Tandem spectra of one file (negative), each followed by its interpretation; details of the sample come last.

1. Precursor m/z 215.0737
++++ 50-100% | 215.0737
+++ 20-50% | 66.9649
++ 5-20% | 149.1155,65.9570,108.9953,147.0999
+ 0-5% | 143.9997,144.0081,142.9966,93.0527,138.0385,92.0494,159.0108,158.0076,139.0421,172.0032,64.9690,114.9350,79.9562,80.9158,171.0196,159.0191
Unassigned. It comes off at 4.2 min. CE 35.

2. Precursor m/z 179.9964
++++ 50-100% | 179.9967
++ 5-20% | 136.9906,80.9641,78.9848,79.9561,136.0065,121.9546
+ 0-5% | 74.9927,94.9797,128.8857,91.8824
Likely inorganic or metal-containing ion. It comes off at 4.2 min. CE 35.

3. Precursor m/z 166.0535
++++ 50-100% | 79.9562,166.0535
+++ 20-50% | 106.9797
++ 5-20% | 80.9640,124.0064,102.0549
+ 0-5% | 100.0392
Fragments with one fitting formula: 102.0549 C4H8NO2-. The spectrum may be mixed. It comes off at 4.2 min. CE 35.

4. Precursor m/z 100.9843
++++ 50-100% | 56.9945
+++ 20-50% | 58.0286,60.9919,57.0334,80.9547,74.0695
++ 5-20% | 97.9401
Mass differences fit CO2 to 56.9945. The spectrum may be mixed. It comes off at 4.3 min. CE 35.

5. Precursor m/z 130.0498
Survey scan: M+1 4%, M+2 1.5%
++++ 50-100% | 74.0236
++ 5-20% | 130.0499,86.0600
Likely formula C5H9NO3 ([M-H]-, ion C5H8NO3-). It comes off at 4.3 min. CE 35.
Possible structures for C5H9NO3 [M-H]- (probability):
4-hydroxyproline, O=C(O)C1CC(O)CN1 (0.14)
not listed (0.86)

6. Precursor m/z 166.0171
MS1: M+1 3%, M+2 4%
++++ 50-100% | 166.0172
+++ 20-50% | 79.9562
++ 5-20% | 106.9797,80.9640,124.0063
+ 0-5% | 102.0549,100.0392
Assigned ions: 124.0063 C2H6NO3S-, 106.9797 C2H3O3S-, 102.0549 C4H8NO2-, 100.0392 C4H6NO2-, 80.9640 HO3S-. Likely N-Acetyltaurine, CC(=O)NCCS(=O)(=O)O (C4H9NO4S, [M-H]-). Likely class: Organic sulfonic acids and derivatives. It comes off at 4.3 min. CE 35.
Possible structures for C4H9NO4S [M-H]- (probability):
N-Acetyltaurine, CC(=O)NCCS(=O)(=O)O (0.75)
not listed (0.25)

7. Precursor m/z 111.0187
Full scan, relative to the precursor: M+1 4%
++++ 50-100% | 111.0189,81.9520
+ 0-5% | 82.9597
Likely inorganic or metal-containing ion. It comes off at 4.3 min. CE 35.

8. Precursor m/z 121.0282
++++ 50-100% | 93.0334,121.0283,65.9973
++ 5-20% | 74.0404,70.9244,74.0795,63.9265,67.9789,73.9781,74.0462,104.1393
Mass differences fit CO to 93.0334. Fragments with one fitting formula: 93.0334 C6H5O-. Often a marker: 93.0334 (phenolate); isomers are possible. It comes off at 4.3 min. CE 35.

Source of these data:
Instrument: Q Exactive
Study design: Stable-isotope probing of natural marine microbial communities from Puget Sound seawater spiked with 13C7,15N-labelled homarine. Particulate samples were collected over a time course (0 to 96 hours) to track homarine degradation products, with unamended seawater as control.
Run details: material: standard mix of compounds in water; method: HILIC negative mode DDA; run type: standard; sample source: Standards; chromatography: HILIC; SeQuant ZIC- pHILIC (150 x 2.1mm,5um)
Project: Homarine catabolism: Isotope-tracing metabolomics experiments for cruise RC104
